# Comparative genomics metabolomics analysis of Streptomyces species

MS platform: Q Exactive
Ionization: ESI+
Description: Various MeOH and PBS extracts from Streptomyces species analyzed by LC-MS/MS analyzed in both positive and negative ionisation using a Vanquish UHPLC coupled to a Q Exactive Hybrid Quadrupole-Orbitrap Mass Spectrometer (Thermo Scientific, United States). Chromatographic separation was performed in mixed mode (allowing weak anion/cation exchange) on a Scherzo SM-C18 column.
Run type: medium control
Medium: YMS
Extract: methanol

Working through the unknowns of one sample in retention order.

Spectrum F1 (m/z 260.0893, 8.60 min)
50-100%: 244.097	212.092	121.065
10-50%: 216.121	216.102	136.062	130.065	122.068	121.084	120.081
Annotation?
Tentative composition C12H15NNaO4+.
Peak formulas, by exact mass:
- 120.081 C8H10N+
- 121.065 C8H9O+
- 130.065 C9H8N+
- 212.092 C10H14NO4+ (C2HNa lost)

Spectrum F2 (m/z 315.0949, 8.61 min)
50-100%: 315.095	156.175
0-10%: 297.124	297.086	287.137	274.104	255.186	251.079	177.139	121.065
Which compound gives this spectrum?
Neutral losses: H2O to 297.086, CH2O2 + H2O to 251.079. By mass alone: 121.065 C8H9O+. No formula scored well. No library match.

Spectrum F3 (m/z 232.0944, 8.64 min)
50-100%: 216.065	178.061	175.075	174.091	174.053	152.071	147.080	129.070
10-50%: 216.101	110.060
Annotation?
Tentative composition C11H15NNaO3+.
Peak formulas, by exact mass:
- 110.060 C6H8NO+
- 129.070 C10H9+
- 147.080 C10H11O+ (CH4NNaO2 lost)
- 152.071 C8H10NO2+ (C3H5NaO lost)
- 174.053 C8H9NNaO2+ (C3H6O lost)
- 174.091 C11H12NO+ (H3NaO2 lost)
- 175.075 C11H11O2+ (H4NNaO lost)

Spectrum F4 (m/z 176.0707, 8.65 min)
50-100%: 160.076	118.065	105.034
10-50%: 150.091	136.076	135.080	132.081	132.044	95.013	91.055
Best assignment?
The ion is C10H10NO2+.
Peak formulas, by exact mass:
- 91.055 C7H7+ (C3H3NO2 lost)
- 95.013 C5H3O2+ (C5H7N lost)
- 105.034 C7H5O+ (C3H5NO lost)
- 118.065 C8H8N+ (C2H2O2 lost)
- 132.044 C8H6NO+ (C2H4O lost)
- 132.081 C9H10N+ (CO2 lost)

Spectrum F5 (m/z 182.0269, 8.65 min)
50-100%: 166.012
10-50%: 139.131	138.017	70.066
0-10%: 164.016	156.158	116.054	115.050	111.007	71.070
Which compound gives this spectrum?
No formula scored well. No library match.

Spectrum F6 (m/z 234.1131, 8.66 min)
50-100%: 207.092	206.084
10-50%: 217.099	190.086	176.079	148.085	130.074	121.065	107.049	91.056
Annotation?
By mass alone: 121.065 C8H9O+, 107.049 C7H7O+. No formula scored well. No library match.

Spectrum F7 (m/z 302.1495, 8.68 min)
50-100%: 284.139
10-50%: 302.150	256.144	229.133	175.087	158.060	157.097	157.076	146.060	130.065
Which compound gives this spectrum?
[M+H]+ of C16H19N3O3; a weak lead is CC(C)C1NC(=O)C2CC3(O)c4ccccc4NC3N2C1=O or something close to it.
Structure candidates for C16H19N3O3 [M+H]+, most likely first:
- CC(C)C1NC(=O)C2CC3(O)c4ccccc4NC3N2C1=O, p=0.60
- other, p=0.40
Peak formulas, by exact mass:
- 130.065 C9H8N+
- 146.060 C9H8NO+
- 157.076 C10H9N2+
- 157.097 C7H13N2O2+
- 158.060 C10H8NO+
- 175.087 C10H11N2O+
- 229.133 C14H17N2O+ (C2H3NO2 lost)
- 256.144 C15H18N3O+ (CH2O2 lost)
- 284.139 C16H18N3O2+ (H2O lost)
- 302.150 C16H20N3O3+ precursor

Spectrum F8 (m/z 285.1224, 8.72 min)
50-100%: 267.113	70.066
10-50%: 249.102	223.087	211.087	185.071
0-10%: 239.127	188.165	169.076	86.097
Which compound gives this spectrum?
Ion C16H17N2O3+, likely [M+H]+ of C16H16N2O3; structure open.
Structure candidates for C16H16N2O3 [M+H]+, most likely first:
- Fusarindole D, O=C(CCC(O)CO)c1nccc2c1[nH]c1ccccc12, p=0.30
- Fusarindole E, O=C(c1nccc2c1[nH]c1ccccc12)C(O)CCCO, p=0.09
- other, p=0.61
Peak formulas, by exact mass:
- 70.066 C4H8N+
- 185.071 C11H9N2O+
- 211.087 C13H11N2O+ (C3H6O2 lost)
- 223.087 C14H11N2O+ (C2H6O2 lost)
- 249.102 C16H13N2O+ (2 H2O lost)
- 267.113 C16H15N2O2+ (H2O lost)

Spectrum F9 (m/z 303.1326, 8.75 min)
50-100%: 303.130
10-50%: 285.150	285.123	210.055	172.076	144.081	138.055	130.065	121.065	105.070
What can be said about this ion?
Neutral losses: H2O to 285.123. By mass alone: 144.081 C10H10N+, 138.055 C7H8NO2+, 130.065 C9H8N+, 121.065 C8H9O+, 105.070 C8H9+. Possible markers: 130.065 (indole methylene). No formula scored well. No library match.

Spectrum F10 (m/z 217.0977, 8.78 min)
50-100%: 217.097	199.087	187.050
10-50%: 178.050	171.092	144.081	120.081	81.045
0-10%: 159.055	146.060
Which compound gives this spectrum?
Tentative composition C12H13N2O2+. This scan alone may not settle the call.
Peak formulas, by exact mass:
- 81.045 C4H5N2+
- 120.081 C8H10N+ (C4H3NO2 lost)
- 144.081 C10H10N+ (C2H3NO2 lost)
- 146.060 C9H8NO+ (C3H5NO lost)
- 159.055 C9H7N2O+ (C3H6O lost)
- 171.092 C11H11N2+ (CH2O2 lost)
- 187.050 C10H7N2O2+ (C2H6 lost)
- 199.087 C12H11N2O+ (H2O lost)
- 217.097 C12H13N2O2+ precursor

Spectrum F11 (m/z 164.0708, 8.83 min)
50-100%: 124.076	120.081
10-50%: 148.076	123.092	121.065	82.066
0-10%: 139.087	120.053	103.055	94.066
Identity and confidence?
Tentative composition C9H10NO2+.
Peak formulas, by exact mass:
- 82.066 C5H8N+ (C4H2O2 lost)
- 94.066 C6H8N+ (C3H2O2 lost)
- 103.055 C8H7+ (CH3NO2 lost)
- 120.081 C8H10N+ (CO2 lost)
- 121.065 C8H9O+ (HNCO lost)

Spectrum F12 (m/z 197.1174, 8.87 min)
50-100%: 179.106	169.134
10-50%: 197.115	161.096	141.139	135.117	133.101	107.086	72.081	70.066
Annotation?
Neutral losses: H2O to 179.106, 2 H2O to 161.096, CH2O2 + H2O to 133.101. By mass alone: 135.117 C10H15+, 133.101 C10H13+, 107.086 C8H11+, 72.081 C4H10N+. No formula scored well. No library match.

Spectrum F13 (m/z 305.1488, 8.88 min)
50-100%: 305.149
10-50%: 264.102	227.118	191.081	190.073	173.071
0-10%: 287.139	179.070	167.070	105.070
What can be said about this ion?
Tentative composition C16H21N2O4+. This spectrum alone may not be enough to confirm it.
Peak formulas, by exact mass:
- 105.070 C8H9+
- 167.070 C9H11O3+
- 173.071 C10H9N2O+
- 179.070 C10H11O3+
- 190.073 C10H10N2O2+•
- 191.081 C10H11N2O2+
- 227.118 C14H15N2O+ (C2H6O3 lost)
- 287.139 C16H19N2O3+ (H2O lost)
- 305.149 C16H21N2O4+ precursor

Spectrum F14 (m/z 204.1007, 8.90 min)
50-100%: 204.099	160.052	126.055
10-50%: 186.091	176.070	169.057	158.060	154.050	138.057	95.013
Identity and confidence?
Neutral losses: H2O to 186.091, C2H4 to 176.070, C2H6O to 158.060, C6H6 to 126.055. By mass alone: 126.055 C6H8NO2+, 95.013 C5H3O2+. No formula scored well. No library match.

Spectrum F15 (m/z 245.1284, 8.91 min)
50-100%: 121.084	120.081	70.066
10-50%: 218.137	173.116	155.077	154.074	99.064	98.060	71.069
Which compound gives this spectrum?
Likely cyclo(L-Phe-D-Pro), O=C1NC(Cc2ccccc2)C(=O)N2CCCC12 or a close isomer (C14H16N2O2, [M+H]+). Class: Carboxylic acids and derivatives.
Structure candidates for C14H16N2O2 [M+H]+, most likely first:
- cyclo(L-Phe-D-Pro), O=C1NC(Cc2ccccc2)C(=O)N2CCCC12, p=0.88
- other, p=0.12
Peak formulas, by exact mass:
- 70.066 C4H8N+
- 98.060 C5H8NO+
- 120.081 C8H10N+
- 154.074 C7H10N2O2+•

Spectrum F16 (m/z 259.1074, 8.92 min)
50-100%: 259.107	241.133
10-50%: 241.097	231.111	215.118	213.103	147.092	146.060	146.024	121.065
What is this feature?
Tentative composition C14H15N2O3+.
Peak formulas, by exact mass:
- 121.065 C8H9O+
- 146.060 C9H8NO+
- 147.092 C9H11N2+
- 213.103 C13H13N2O+ (CH2O2 lost)
- 215.118 C13H15N2O+ (CO2 lost)
- 241.097 C14H13N2O2+ (H2O lost)
- 259.107 C14H15N2O3+ precursor

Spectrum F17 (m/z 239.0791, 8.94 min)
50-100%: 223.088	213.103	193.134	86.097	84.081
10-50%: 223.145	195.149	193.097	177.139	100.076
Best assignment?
The ion is C12H12N2NaO2+. This ion alone may not settle the call. Much of the strong signal is not assigned to this ion.

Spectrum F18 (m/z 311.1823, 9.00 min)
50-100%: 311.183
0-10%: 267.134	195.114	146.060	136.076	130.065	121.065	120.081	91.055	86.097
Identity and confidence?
By mass alone: 91.055 C7H7+, 86.097 C5H12N+. Possible markers: 91.055 (benzyl or tropylium), 86.097 (leucine or isoleucine immonium). No formula scored well. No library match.

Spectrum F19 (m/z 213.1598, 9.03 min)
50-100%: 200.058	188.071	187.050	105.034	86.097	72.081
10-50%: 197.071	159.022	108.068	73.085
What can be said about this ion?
Tentative composition C11H21N2O2+. Much of the strong signal is not assigned to this ion.

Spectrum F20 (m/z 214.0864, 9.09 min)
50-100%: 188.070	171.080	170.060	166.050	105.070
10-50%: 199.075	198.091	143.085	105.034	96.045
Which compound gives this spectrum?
Tentative composition C13H12NO2+. Possibly formed in the source.
Peak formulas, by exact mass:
- 96.045 C5H6NO+
- 105.034 C7H5O+
- 105.070 C8H9+
- 143.085 C11H11+ (C2HNO2 lost)
- 170.060 C11H8NO+ (C2H4O lost)
- 171.080 C12H11O+ (HNCO lost)
- 188.070 C11H10NO2+ (C2H2 lost)

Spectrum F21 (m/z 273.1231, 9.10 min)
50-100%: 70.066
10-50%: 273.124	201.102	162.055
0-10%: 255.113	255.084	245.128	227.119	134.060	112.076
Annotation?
Ion C15H17N2O3+, likely [M+H]+ of C15H16N2O3; structure open.
Structure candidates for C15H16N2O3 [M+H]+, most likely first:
- CC(=O)CN1C(=O)C2CCCN2C(=O)c2ccccc21, p=0.10
- other, p=0.90
Peak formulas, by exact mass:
- 70.066 C4H8N+
- 112.076 C6H10NO+
- 162.055 C9H8NO2+
- 201.102 C12H13N2O+ (C3H4O2 lost)
- 245.128 C14H17N2O2+ (CO lost)
- 255.113 C15H15N2O2+ (H2O lost)
- 273.124 C15H17N2O3+ precursor

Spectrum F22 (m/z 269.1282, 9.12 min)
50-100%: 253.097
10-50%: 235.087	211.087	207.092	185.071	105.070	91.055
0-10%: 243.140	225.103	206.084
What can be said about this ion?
Tentative composition C16H17N2O2+. This ion alone may not settle the call.
Peak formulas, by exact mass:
- 91.055 C7H7+
- 105.070 C8H9+
- 185.071 C11H9N2O+ (C5H8O lost)
- 207.092 C14H11N2+ (C2H6O2 lost)
- 211.087 C13H11N2O+ (C3H6O lost)
- 225.103 C14H13N2O+ (C2H4O lost)
- 235.087 C15H11N2O+ (CH6O lost)
- 253.097 C15H13N2O2+ (CH4 lost)

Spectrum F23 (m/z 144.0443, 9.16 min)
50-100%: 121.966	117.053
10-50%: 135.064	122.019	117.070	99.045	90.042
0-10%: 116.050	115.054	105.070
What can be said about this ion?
The ion is C9H6NO+. This ion alone may not settle the call. Much of the strong signal is not assigned to this ion.

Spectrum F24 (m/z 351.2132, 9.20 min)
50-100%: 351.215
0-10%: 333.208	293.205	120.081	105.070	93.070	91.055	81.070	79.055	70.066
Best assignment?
By mass alone: 120.081 C8H10N+, 105.070 C8H9+, 93.070 C7H9+, 91.055 C7H7+, 81.070 C6H9+, 79.055 C6H7+. Possible markers: 120.081 (phenylalanine immonium), 91.055 (benzyl or tropylium). No formula scored well. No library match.

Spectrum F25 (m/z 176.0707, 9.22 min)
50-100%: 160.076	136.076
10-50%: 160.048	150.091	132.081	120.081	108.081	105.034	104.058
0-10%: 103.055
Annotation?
The ion is C10H10NO2+.

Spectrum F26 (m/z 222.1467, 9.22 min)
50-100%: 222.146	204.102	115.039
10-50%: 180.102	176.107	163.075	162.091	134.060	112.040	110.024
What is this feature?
The ion is C11H21NNaO2+. This ion alone may not settle the call.

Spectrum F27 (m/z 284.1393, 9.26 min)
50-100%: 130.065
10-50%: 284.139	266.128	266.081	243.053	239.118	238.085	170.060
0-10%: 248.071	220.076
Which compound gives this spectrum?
Likely cyclo(L-Trp-L-Pro), O=C1NC(Cc2c[nH]c3ccccc23)C(=O)N2CCCC12 or a close isomer (C16H17N3O2, [M+H]+).
Structure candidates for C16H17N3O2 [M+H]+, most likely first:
- cyclo(L-Trp-L-Pro), O=C1NC(Cc2c[nH]c3ccccc23)C(=O)N2CCCC12, p=0.77
- 2-Amino-N-furan-2-ylmethyl-3-(1H-indol-3-yl)-propionamide, NC(Cc1c[nH]c2ccccc12)C(=O)NCc1ccco1, p=0.12
- other, p=0.11
Peak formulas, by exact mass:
- 130.065 C9H8N+
- 170.060 C11H8NO+
- 220.076 C15H10NO+ (CH8N2O lost)
- 239.118 C15H15N2O+ (CH3NO lost)
- 266.128 C16H16N3O+ (H2O lost)
- 284.139 C16H18N3O2+ precursor

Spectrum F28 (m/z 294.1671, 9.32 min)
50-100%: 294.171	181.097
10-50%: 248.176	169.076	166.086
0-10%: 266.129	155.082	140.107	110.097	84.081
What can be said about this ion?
By mass alone: 140.107 C8H14NO+, 110.097 C7H12N+, 84.081 C5H10N+. No formula scored well. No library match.

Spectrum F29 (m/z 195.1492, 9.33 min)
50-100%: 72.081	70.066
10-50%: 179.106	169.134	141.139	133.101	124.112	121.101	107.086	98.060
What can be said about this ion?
Tentative composition C11H19N2O+. This ion alone may not settle the call.
Peak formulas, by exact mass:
- 70.066 C4H8N+
- 72.081 C4H10N+
- 98.060 C5H8NO+ (C6H11N lost)
- 107.086 C8H11+ (C3H8N2O lost)
- 121.101 C9H13+ (C2H6N2O lost)
- 124.112 C8H14N+ (C3H5NO lost)
- 133.101 C10H13+ (CH6N2O lost)
- 141.139 C8H17N2+ (C3H2O lost)
- 169.134 C9H17N2O+ (C2H2 lost)

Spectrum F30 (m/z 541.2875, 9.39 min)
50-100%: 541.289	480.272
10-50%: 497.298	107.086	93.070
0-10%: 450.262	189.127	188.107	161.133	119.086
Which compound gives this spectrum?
[M+Na]+ of C28H42N2O7; a weak lead is COC1CCC=C(C)C(=O)Nc2ccc(O)c(c2)CC(C)CC(OC)C(O)C(C)C=C(C)C1OC(N)=O or something close to it.
Peak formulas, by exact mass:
- 93.070 C7H9+
- 107.086 C8H11+
- 119.086 C9H11+
- 161.133 C12H17+
- 188.107 C12H14NO+
- 189.127 C13H17O+
- 450.262 C26H37NNaO4+ (C2H5NO3 lost)
- 480.272 C27H39NNaO5+ (CH3NO2 lost)
- 497.298 C27H42N2NaO5+ (CO2 lost)
- 541.289 C28H42N2NaO7+ precursor
